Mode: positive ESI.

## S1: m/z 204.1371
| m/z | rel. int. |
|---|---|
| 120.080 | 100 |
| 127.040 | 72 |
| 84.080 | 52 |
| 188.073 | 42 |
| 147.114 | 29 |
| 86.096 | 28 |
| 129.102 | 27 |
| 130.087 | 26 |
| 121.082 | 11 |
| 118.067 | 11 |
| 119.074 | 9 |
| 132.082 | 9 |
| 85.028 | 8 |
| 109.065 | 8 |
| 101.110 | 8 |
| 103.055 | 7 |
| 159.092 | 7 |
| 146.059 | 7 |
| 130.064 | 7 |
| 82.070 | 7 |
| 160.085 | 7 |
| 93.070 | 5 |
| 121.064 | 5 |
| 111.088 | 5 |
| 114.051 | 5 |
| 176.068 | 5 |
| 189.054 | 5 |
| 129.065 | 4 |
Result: Small ions: 159.092 C10H11N2+, 132.082 C9H10N+, 120.080 C8H10N+, 93.070 C7H9+, 86.096 C5H12N+, 84.080 C5H10N+. Possible markers: 120.080 (phenylalanine immonium), 86.096 (leucine or isoleucine immonium), 84.080 (lysine or pipecolate immonium). No formula scored well. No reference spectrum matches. RT = 2.1 min

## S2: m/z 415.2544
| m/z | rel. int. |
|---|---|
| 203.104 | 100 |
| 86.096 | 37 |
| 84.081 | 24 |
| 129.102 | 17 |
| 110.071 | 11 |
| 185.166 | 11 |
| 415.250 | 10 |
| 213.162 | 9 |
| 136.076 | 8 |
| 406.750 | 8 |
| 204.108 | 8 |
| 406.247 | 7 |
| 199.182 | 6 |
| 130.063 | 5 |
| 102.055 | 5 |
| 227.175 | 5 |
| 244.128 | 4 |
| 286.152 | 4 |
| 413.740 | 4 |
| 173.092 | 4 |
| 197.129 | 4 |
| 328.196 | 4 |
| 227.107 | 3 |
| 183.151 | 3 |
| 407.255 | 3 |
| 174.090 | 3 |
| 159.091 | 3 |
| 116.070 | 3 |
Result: Tentative composition C19H35N4O6+. This scan alone may not settle the call. Estimated probability 0.69. RT = 2.2 min.
Peak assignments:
- 227.175 C12H23N2O2+
- 203.104 C8H15N2O4+
- 136.076 C8H10NO+
- 129.102 C6H13N2O+
- 110.071 C5H8N3+
- 102.055 C4H8NO2+
- 86.096 C5H12N+
- 84.081 C5H10N+

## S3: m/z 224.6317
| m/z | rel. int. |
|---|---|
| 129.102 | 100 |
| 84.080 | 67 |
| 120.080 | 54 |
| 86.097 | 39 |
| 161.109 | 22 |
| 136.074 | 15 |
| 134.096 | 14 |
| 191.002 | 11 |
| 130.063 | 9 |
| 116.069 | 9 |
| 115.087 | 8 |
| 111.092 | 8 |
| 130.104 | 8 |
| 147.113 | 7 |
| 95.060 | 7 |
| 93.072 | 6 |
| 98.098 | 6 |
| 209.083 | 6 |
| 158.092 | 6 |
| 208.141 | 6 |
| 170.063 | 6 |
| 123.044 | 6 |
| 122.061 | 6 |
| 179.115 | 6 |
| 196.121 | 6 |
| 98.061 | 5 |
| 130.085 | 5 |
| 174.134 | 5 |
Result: No formula scored well. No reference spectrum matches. RT = 2.2 min

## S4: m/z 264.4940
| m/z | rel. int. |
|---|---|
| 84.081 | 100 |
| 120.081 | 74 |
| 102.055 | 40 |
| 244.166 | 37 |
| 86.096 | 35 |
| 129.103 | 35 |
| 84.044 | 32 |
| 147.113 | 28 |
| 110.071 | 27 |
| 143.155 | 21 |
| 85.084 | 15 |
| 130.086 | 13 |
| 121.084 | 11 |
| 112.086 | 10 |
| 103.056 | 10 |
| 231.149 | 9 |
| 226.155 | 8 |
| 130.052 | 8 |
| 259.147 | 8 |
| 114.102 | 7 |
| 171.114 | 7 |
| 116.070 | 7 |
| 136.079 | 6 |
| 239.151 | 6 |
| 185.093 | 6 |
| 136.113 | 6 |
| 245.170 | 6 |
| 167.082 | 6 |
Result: No formula scored well. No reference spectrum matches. RT = 2.2 min

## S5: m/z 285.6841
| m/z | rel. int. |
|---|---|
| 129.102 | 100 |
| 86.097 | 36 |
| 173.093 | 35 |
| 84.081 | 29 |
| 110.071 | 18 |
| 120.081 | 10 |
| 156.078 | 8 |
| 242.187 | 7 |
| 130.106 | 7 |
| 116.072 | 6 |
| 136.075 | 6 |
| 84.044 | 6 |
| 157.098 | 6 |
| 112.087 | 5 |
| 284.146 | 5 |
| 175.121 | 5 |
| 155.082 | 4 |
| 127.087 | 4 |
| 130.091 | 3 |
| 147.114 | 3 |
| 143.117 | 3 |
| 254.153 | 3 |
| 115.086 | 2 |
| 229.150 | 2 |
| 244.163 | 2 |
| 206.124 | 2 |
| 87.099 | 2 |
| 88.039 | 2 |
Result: Small ions: 84.081 C5H10N+, 84.044 C4H6NO+. Possible markers: 84.081 (lysine or pipecolate immonium). No formula scored well. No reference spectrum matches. RT = 2.2 min

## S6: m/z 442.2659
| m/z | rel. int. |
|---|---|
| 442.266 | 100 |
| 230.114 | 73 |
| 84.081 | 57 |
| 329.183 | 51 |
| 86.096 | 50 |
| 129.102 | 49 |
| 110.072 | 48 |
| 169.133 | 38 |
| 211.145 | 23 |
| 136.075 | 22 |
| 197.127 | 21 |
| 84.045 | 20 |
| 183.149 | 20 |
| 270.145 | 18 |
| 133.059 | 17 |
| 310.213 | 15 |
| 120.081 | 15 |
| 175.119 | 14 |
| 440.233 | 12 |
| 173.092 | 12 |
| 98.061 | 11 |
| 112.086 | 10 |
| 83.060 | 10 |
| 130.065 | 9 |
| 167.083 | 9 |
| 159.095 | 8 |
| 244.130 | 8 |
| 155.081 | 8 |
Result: Ion C20H36N5O6+, likely [M+H]+ of C20H35N5O6; structure open. Estimated probability 0.79. RT = 2.2 min.
Peak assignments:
- 442.266 C20H36N5O6+ (precursor)
- 329.183 C14H25N4O5+
- 310.213 C16H28N3O3+
- 270.145 C12H20N3O4+
- 244.130 C10H18N3O4+
- 230.114 C9H16N3O4+
- 211.145 C11H19N2O2+
- 197.127 C8H15N5O+•
- 183.149 C10H19N2O+
- 175.119 C6H15N4O2+
- 173.092 C7H13N2O3+
- 169.133 C9H17N2O+
- 155.081 C7H11N2O2+
- 136.075 C8H10NO+
- 130.065 C9H8N+
- 129.102 C6H13N2O+
- 120.081 C8H10N+
- 112.086 C5H10N3+
- 110.072 C5H8N3+
- 98.061 C5H8NO+
- 86.096 C5H12N+
- 84.081 C5H10N+
- 84.045 C4H6NO+
- 83.060 C4H7N2+

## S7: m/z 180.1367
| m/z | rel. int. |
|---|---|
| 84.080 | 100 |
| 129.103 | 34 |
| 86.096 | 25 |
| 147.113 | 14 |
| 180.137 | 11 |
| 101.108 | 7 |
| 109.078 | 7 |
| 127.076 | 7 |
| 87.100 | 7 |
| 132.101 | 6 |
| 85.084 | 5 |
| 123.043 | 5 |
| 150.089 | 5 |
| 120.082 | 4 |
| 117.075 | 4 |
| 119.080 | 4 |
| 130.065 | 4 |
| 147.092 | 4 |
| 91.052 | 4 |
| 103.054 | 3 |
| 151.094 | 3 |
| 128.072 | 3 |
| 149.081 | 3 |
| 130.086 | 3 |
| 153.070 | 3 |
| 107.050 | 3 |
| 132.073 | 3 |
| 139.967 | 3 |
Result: Small ions: 101.108 C5H13N2+, 86.096 C5H12N+, 84.080 C5H10N+. Possible markers: 86.096 (leucine or isoleucine immonium), 84.080 (lysine or pipecolate immonium). No formula scored well. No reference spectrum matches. RT = 2.2 min

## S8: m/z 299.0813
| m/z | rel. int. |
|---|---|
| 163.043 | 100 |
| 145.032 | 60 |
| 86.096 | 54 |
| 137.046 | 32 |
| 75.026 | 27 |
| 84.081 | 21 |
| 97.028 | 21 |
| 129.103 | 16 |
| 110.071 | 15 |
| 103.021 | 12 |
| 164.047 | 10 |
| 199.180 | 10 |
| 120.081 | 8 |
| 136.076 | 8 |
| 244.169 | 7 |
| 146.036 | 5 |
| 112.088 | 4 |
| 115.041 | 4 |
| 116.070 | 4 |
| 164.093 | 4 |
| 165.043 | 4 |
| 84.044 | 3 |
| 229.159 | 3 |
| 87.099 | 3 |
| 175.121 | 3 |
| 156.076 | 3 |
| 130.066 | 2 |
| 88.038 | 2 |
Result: Likely 5'-Methylthioinosine, CSCC1OC(n2cnc3c(=O)[nH]cnc32)C(O)C1O (C11H14N4O4S, [M+H]+). Estimated probability 0.75. RT = 2.3 min.
Peak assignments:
- 163.043 C6H11O3S+ (*C1OC(CSC)C(O)C1O)
- 145.032 C6H9O2S+
- 137.046 C5H5N4O+ (*n1cnc2c(=O)[nH]cnc21)
- 136.076 C8H10NO+
- 120.081 C8H10N+
- 112.088 C5H10N3+
- 110.071 C5H8N3+
- 103.021 C4H7OS+
- 97.028 C5H5O2+
- 86.096 C5H12N+
- 84.081 C5H10N+
- 75.026 C3H7S+
Candidates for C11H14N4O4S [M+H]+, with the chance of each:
- 5'-Methylthioinosine, CSCC1OC(n2cnc3c(=O)[nH]cnc32)C(O)C1O, p=75%
- something else, p=25%

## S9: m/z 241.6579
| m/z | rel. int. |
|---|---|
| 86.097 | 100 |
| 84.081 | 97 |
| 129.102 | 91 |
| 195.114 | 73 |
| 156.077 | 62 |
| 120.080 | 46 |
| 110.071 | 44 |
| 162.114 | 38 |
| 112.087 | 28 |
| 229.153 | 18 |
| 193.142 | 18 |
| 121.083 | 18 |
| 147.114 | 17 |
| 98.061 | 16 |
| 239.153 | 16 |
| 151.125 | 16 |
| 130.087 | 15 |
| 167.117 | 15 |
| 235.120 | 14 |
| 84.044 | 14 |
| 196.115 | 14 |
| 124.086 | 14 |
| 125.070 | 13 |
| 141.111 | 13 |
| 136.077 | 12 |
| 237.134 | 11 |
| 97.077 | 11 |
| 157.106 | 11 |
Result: No formula scored well. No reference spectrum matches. RT = 2.3 min

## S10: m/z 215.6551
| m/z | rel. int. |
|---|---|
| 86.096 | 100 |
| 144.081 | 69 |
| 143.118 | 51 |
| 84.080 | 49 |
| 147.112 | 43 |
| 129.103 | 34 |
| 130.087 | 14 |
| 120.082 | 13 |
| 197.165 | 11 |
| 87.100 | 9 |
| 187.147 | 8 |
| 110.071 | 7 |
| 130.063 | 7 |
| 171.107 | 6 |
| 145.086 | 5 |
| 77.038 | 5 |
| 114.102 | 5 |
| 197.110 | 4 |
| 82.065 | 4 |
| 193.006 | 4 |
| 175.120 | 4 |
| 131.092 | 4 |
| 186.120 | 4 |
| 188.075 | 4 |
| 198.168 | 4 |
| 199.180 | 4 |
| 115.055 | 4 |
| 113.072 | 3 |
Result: No formula scored well. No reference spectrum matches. RT = 2.3 min

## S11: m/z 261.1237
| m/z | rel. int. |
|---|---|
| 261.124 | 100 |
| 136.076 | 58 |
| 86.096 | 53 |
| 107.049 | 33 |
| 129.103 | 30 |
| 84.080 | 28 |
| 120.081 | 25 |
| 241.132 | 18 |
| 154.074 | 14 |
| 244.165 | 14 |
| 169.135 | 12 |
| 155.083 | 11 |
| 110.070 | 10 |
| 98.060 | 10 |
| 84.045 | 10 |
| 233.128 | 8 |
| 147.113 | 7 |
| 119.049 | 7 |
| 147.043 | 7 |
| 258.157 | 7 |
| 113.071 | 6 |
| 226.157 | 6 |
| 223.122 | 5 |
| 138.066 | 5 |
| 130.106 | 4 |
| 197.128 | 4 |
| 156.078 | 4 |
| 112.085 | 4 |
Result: [M+H]+ of C14H16N2O3; a weak lead is cyclo(tyrosyl-prolyl), O=C1NC(Cc2ccc(O)cc2)C(=O)N2CCCC12 or something close to it. Class: Carboxylic acids and derivatives. Estimated probability 0.67. RT = 2.3 min.
Peak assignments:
- 261.124 C14H17N2O3+ (precursor)
- 233.128 C13H17N2O2+ (loss of CO)
- 154.074 C7H10N2O2+•
- 136.076 C8H10NO+
- 129.103 C6H13N2O+
- 120.081 C8H10N+
- 119.049 C8H7O+
- 113.071 C5H9N2O+
- 107.049 C7H7O+
- 98.060 C5H8NO+
- 86.096 C5H12N+
- 84.080 C5H10N+
- 84.045 C4H6NO+
Candidates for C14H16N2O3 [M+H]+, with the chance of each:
- cyclo(tyrosyl-prolyl), O=C1NC(Cc2ccc(O)cc2)C(=O)N2CCCC12, p=67%
- something else, p=33%

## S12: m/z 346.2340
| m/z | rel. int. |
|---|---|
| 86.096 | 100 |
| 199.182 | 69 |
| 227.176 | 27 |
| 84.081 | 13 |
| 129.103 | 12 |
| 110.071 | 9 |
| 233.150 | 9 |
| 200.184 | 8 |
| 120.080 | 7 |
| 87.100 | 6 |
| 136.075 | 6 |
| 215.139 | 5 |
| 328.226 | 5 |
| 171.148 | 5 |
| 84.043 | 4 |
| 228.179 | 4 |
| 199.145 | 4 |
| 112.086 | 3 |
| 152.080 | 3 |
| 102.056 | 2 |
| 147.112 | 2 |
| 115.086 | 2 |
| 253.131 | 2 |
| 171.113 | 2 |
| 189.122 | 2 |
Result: [M+H]+ of C16H31N3O5; a weak lead is Leu-Leu-Thr, CC(C)CC(N)C(=O)NC(CC(C)C)C(=O)NC(C(=O)O)C(C)O or something close to it. Class: Polypeptides. Estimated probability 0.50. RT = 2.3 min.
Peak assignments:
- 328.226 C16H30N3O4+ (loss of H2O)
- 233.150 C10H21N2O4+
- 227.176 C12H23N2O2+
- 215.139 C10H19N2O3+
- 199.182 C11H23N2O+
- 129.103 C6H13N2O+
- 120.080 C8H10N+
- 110.071 C5H8N3+
- 86.096 C5H12N+
- 84.081 C5H10N+

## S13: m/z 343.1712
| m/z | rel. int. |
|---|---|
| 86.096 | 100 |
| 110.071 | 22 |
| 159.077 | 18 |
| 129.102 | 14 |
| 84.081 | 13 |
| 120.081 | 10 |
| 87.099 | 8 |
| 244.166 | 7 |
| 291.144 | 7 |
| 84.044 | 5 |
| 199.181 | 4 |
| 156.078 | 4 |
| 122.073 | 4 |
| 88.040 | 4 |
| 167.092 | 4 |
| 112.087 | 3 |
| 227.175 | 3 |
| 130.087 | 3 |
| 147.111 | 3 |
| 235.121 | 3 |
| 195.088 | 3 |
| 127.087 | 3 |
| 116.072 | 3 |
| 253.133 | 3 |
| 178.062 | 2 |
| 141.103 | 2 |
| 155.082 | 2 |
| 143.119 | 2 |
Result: Small ions: 120.081 C8H10N+, 110.071 C5H8N3+, 86.096 C5H12N+, 84.081 C5H10N+. Possible markers: 110.071 (histidine immonium), 86.096 (leucine or isoleucine immonium). No formula scored well. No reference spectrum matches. RT = 2.4 min

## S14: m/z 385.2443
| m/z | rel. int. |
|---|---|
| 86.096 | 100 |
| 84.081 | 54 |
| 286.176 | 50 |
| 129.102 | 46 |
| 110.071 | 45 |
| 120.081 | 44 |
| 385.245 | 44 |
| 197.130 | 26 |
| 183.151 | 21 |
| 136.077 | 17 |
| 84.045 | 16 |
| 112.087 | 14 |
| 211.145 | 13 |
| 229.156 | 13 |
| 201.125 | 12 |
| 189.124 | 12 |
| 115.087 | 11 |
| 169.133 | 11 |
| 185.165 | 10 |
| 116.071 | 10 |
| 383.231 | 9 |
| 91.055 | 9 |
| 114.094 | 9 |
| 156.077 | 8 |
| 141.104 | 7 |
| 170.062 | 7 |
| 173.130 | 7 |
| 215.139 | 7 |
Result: Ion C18H33N4O5+, likely [M+H]+ of C18H32N4O5; structure open. Estimated probability 0.85. RT = 2.4 min.
Peak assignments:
- 385.245 C18H33N4O5+ (precursor)
- 286.176 C13H24N3O4+ (loss of C5H9NO)
- 229.156 C11H21N2O3+
- 215.139 C10H19N2O3+
- 211.145 C11H19N2O2+
- 201.125 C12H15N3+•
- 197.130 C10H17N2O2+
- 189.124 C8H17N2O3+
- 185.165 C10H21N2O+
- 173.130 C8H17N2O2+
- 169.133 C9H17N2O+
- 156.077 C6H10N3O2+
- 129.102 C6H13N2O+
- 120.081 C8H10N+
- 116.071 C5H10NO2+
- 115.087 C5H11N2O+
- 112.087 C5H10N3+
- 110.071 C5H8N3+
- 91.055 C7H7+
- 86.096 C5H12N+
- 84.081 C5H10N+
- 84.045 C4H6NO+

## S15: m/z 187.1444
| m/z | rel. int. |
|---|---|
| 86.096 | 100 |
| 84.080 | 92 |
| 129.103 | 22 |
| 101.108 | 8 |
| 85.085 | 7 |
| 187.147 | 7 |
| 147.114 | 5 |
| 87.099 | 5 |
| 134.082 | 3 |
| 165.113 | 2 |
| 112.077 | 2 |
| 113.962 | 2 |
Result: Ion C9H19N2O2+, likely [M+H]+ of C9H18N2O2; structure open. Class: Carboxylic acids and derivatives. Estimated probability 0.82. RT = 2.4 min.
Peak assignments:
- 129.103 C6H13N2O+ (loss of C3H6O)
- 101.108 C5H13N2+ (loss of C4H6O2)
- 86.096 C5H12N+
- 84.080 C5H10N+

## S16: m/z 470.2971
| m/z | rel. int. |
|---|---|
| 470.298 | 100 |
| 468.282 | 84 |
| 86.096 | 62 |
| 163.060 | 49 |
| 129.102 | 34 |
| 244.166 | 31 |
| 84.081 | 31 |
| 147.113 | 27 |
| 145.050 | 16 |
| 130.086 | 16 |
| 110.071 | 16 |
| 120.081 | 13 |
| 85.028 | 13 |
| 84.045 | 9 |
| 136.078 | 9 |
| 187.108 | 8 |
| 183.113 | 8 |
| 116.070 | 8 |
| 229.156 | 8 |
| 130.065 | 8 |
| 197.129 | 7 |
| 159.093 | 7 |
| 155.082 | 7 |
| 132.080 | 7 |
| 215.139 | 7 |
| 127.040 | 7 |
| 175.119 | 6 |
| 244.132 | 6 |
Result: Tentative composition C22H40N5O6+. Estimated probability 0.67. RT = 2.4 min.
Peak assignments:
- 470.298 C22H40N5O6+ (precursor)
- 244.166 C11H22N3O3+
- 229.156 C11H21N2O3+
- 215.139 C10H19N2O3+
- 197.129 C10H17N2O2+
- 187.108 C8H15N2O3+
- 183.113 C9H15N2O2+
- 175.119 C6H15N4O2+
- 163.060 C6H11O5+
- 159.093 C10H11N2+
- 155.082 C7H11N2O2+
- 147.113 C6H15N2O2+
- 132.080 C9H10N+
- 130.086 C6H12NO2+
- 130.065 C9H8N+
- 129.102 C6H13N2O+
- 127.040 C6H7O3+
- 120.081 C8H10N+
- 116.070 C5H10NO2+
- 110.071 C5H8N3+
- 86.096 C5H12N+
- 85.028 C4H5O2+
- 84.081 C5H10N+
- 84.045 C4H6NO+

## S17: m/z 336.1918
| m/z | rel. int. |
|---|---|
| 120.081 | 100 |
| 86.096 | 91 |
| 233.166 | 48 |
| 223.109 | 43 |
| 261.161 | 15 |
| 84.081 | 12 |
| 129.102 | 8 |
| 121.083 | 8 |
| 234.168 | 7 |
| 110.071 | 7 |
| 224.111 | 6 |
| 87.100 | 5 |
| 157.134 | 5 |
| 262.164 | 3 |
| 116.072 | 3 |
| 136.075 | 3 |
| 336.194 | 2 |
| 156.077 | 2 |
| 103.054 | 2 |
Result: [M+H]+ of C17H25N3O4; a weak lead is Leu-Phe-Gly, CC(C)CC(N)C(=O)NC(Cc1ccccc1)C(=O)NCC(=O)O or something close to it. Class: Polypeptides. Estimated probability 0.52. RT = 2.4 min.
Peak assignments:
- 336.194 C17H26N3O4+ (precursor)
- 261.161 C15H21N2O2+ (loss of C2H5NO2)
- 233.166 C14H21N2O+
- 223.109 C11H15N2O3+
- 157.134 C8H17N2O+
- 129.102 C6H13N2O+
- 120.081 C8H10N+
- 110.071 C5H8N3+
- 86.096 C5H12N+
- 84.081 C5H10N+
Candidates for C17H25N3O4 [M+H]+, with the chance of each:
- Leu-Phe-Gly, CC(C)CC(N)C(=O)NC(Cc1ccccc1)C(=O)NCC(=O)O, p=38%
- Ile-Phe-Gly, CCC(C)C(N)C(=O)NC(Cc1ccccc1)C(=O)NCC(=O)O, p=7%
- something else, p=55%

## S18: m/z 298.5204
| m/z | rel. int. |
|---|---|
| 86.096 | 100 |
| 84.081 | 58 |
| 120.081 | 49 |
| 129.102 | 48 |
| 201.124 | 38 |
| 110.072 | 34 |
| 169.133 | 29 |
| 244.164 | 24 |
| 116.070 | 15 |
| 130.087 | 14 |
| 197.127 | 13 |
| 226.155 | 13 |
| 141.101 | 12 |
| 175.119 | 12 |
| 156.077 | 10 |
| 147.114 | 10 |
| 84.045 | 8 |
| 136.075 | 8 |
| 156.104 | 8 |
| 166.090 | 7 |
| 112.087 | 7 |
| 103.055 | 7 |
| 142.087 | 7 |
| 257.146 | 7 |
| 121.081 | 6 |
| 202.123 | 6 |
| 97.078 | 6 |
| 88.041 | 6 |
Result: Small ions: 86.096 C5H12N+, 84.081 C5H10N+, 84.045 C4H6NO+. Possible markers: 86.096 (leucine or isoleucine immonium), 84.081 (lysine or pipecolate immonium). No formula scored well. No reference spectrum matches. RT = 2.4 min

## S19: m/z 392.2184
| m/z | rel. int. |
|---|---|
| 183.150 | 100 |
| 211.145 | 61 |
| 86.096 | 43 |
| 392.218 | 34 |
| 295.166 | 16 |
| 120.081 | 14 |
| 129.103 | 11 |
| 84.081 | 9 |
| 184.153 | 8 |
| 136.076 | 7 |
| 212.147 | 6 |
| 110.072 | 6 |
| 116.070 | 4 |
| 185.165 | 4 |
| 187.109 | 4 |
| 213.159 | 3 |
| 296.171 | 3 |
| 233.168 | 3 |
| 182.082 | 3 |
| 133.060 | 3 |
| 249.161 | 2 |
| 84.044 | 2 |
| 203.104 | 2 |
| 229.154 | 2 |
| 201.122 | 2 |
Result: [M+H]+ of C20H29N3O5; a weak lead is Pro-Leu-Tyr, CC(C)CC(NC(=O)C1CCCN1)C(=O)NC(Cc1ccc(O)cc1)C(=O)O or something close to it. Estimated probability 0.51. RT = 2.4 min.
Peak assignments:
- 392.218 C20H30N3O5+ (precursor)
- 295.166 C15H23N2O4+ (loss of C5H7NO)
- 211.145 C11H19N2O2+
- 183.150 C10H19N2O+
- 136.076 C8H10NO+
- 129.103 C6H13N2O+
- 120.081 C8H10N+
- 110.072 C5H8N3+
- 86.096 C5H12N+
- 84.081 C5H10N+
Candidates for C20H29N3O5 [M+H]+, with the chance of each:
- Pro-Leu-Tyr, CC(C)CC(NC(=O)C1CCCN1)C(=O)NC(Cc1ccc(O)cc1)C(=O)O, p=13%
- Pro-Ile-Tyr, CCC(C)C(NC(=O)C1CCCN1)C(=O)NC(Cc1ccc(O)cc1)C(=O)O, p=7%
- something else, p=80%

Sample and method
Organism or sample type: Eggerthella lenta
MS platform: maXis
Preparation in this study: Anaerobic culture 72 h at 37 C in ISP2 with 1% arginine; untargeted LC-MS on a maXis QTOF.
Time: 72 h
Setting: anaerobic, 37 C
Method: maXis
Medium: ISP2 with 1% arginine
Strain: 22C
Study: UCSF E lenta cultures of 30 isolates
Tags: culture
